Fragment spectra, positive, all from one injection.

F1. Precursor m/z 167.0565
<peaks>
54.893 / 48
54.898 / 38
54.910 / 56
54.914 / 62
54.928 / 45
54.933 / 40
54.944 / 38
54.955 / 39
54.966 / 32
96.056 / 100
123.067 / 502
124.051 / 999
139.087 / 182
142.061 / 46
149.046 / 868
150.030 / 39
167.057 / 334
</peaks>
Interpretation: C6H7N4O2+; most likely C6H6N4O2 as [M+H]+. No structure assigned. A better scan would help confirm this. RT 1.8 min.
Possible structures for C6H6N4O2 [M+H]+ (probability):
  3-Methylxanthine, Cn1c(=O)[nH]c(=O)c2[nH]cnc21 (20%)
  7-methylxanthine, Cn1cnc2nc(O)nc(O)c21 (5%)
  4-methyl-2,5-dihydro-1H-pyrazolo[3,4-d]pyrimidine-3,6-dione, Cc1[nH]c(=O)nc2[nH][nH]c(=O)c12 (3%)
  other (72%)
Annotated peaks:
  96.056 C4H6N3+
  123.067 C5H7N4+
  124.051 C5H6N3O+
  149.046 C6H5N4O+
  167.057 C6H7N4O2+ precursor

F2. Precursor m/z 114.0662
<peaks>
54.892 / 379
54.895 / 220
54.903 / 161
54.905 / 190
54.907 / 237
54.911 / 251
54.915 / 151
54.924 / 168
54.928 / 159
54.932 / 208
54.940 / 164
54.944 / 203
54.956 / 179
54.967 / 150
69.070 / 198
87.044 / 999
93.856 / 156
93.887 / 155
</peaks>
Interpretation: Best ion formula, uncertain: C4H8N3O+. Some main peaks are unassigned, so the spectrum may be mixed. RT 2.6 min.

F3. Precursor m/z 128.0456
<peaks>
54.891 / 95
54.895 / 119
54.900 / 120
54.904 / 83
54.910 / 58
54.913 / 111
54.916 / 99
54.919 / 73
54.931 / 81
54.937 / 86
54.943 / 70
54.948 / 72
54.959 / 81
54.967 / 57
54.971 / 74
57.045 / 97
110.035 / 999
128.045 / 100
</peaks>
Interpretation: C4H6N3O2+; most likely C4H5N3O2 as [M+H]+. No structure assigned. A better scan would help confirm this. RT 2.0 min.
Annotated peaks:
  57.045 C2H5N2+
  110.035 C4H4N3O+
  128.045 C4H6N3O2+ precursor

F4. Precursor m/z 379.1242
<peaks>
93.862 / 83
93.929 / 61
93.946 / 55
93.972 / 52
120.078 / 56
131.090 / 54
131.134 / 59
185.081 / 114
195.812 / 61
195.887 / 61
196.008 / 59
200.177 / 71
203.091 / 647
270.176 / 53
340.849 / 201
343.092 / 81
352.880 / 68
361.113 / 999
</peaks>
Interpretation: [M+H]+ of C17H16F6N2O; best candidate, uncertain: mefloquine, OC(c1cc(C(F)(F)F)nc2c(C(F)(F)F)cccc12)C1CCCCN1. Likely class: Quinolines and derivatives. RT 2.2 min.
Possible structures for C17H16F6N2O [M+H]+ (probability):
  mefloquine, OC(c1cc(C(F)(F)F)nc2c(C(F)(F)F)cccc12)C1CCCCN1 (61%)
  other (39%)
Annotated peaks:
  203.091 C10H12F3N+•
  361.113 C17H15F6N2+

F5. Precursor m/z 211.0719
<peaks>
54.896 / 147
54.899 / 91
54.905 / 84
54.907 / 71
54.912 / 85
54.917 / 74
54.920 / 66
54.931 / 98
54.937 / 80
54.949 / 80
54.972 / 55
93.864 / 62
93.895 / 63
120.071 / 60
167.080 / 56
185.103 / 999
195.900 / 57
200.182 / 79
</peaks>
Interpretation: Best ion formula, uncertain: C9H11N2O4+. A better scan would help confirm this. Some main peaks are unassigned, so the spectrum may be mixed. RT 2.0 min.

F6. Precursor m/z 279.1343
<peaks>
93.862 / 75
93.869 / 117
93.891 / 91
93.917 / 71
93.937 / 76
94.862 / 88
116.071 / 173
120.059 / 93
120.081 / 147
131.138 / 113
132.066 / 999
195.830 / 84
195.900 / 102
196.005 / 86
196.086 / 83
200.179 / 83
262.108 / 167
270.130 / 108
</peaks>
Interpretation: C14H19N2O4+; most likely C14H18N2O4 as [M+H]+. No structure assigned. A better scan would help confirm this. RT 2.9 min.
Possible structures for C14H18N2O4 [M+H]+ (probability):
  NC(Cc1ccccc1)C(=O)N1CC(O)CC1C(=O)O (33%)
  alpha-ribazole, Cc1cc2ncn(C3OC(CO)C(O)C3O)c2cc1C (3%)
  other (64%)
Annotated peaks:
  116.071 C5H10NO2+
  120.081 C8H10N+
  132.066 C5H10NO3+

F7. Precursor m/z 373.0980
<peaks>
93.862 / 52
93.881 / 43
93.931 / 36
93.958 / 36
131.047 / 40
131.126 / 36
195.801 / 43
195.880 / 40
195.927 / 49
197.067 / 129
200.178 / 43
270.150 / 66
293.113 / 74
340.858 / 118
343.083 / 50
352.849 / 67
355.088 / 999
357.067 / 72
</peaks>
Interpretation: Precursor loses C6H8O6 to 197.067. Formula candidates: C13H17N4O9+ (37% of fragment height). RT 3.0 min.

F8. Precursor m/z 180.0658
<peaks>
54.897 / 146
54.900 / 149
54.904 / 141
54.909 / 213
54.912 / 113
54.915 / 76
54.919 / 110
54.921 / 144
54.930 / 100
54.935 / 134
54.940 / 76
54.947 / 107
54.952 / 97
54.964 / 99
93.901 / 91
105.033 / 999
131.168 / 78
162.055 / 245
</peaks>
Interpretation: Tentatively Hippuric acid, O=C(O)CNC(=O)c1ccccc1 or a related isomer (C9H9NO3, [M+H]+). Some main peaks are unassigned, so the spectrum may be mixed. RT 1.6 min.

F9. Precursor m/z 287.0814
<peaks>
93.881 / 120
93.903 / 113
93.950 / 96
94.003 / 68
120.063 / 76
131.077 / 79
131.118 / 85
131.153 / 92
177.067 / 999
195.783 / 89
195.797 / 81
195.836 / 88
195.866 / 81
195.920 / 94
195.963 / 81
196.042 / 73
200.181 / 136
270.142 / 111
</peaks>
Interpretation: Best ion formula, uncertain: C9H21O6P2+. A better scan would help confirm this. RT 2.1 min.
Possible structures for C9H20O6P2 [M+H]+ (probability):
  CCC1(COP(C)(=O)OC)COP(C)(=O)OC1 (24%)
  other (76%)
Annotated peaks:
  177.067 C7H14O3P+

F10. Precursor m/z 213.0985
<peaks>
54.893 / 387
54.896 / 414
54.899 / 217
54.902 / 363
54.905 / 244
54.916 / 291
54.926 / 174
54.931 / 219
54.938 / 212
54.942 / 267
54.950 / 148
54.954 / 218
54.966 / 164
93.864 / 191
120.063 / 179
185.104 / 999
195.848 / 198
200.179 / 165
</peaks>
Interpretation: Precursor loses CO to 185.104. RT 2.8 min.

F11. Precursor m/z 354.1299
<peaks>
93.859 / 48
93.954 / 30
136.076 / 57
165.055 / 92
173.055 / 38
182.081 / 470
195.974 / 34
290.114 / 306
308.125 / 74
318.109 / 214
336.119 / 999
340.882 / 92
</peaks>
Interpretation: Tentatively Asp-Gly-Tyr, NC(CC(=O)O)C(=O)NCC(=O)NC(Cc1ccc(O)cc1)C(=O)O or a related isomer (C15H19N3O7, [M+H]+). RT 2.1 min.
Possible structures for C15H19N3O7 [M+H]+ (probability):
  Asp-Gly-Tyr, NC(CC(=O)O)C(=O)NCC(=O)NC(Cc1ccc(O)cc1)C(=O)O (58%)
  other (42%)
Annotated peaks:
  136.076 C8H10NO+
  165.055 C9H9O3+
  182.081 C9H12NO3+
  290.114 C14H16N3O4+
  318.109 C15H16N3O5+
  336.119 C15H18N3O6+

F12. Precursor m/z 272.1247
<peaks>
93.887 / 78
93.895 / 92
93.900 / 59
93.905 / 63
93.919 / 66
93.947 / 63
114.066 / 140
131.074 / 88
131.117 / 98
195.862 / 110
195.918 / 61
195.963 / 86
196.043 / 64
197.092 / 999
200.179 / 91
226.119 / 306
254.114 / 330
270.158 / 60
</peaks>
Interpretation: C11H18N3O5+; most likely C11H17N3O5 as [M+H]+. No structure assigned. A better scan would help confirm this. RT 2.1 min.
Annotated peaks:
  114.066 C4H8N3O+
  131.117 C6H15N2O+
  197.092 C9H13N2O3+

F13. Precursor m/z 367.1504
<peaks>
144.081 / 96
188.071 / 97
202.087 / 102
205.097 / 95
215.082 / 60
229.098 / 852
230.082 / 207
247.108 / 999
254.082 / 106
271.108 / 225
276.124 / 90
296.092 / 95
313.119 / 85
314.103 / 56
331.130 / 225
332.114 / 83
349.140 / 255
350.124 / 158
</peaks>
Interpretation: [M+H]+ of C17H22N2O7; best candidate, uncertain: Tryptophan 2-C-mannoside, NC(Cc1c(C2OC(CO)C(O)C(O)C2O)[nH]c2ccccc12)C(=O)O. RT 2.0 min.

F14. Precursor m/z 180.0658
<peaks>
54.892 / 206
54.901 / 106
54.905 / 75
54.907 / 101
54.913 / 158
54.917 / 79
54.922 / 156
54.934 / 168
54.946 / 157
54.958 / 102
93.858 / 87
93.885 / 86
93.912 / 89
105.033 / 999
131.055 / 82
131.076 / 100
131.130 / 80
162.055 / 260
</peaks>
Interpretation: Best ion formula, uncertain: C9H10NO3+. RT 3.1 min.
Possible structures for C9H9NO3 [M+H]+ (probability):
  Hippuric acid, O=C(O)CNC(=O)c1ccccc1 (34%)
  other (66%)
Annotated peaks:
  105.033 C7H5O+
  162.055 C9H8NO2+

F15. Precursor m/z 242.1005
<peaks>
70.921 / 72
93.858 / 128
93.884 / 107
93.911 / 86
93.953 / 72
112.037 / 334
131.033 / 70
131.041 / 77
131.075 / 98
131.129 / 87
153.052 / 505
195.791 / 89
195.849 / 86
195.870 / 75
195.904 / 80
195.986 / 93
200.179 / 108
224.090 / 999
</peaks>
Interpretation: Likely pantothenic acid, CC(C)(CO)C(O)C(=O)NCCC(=O)O (C9H17NO5, [M+Na]+). A better scan would help confirm this. RT 2.6 min.
Possible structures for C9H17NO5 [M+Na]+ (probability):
  pantothenic acid, CC(C)(CO)C(O)C(=O)NCCC(=O)O (73%)
  other (27%)
Annotated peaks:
  112.037 C3H7NNaO2+
  131.033 C5H7O4+
  153.052 C6H10NaO3+
  224.090 C9H15NNaO4+

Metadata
Species: Homo sapiens
Acquired on: LTQ Orbitrap
Treatment: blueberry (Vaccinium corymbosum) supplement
Material: urine
Time: 240 min
Method: positive ionization, DDA, LTQ Orbitrap
Study: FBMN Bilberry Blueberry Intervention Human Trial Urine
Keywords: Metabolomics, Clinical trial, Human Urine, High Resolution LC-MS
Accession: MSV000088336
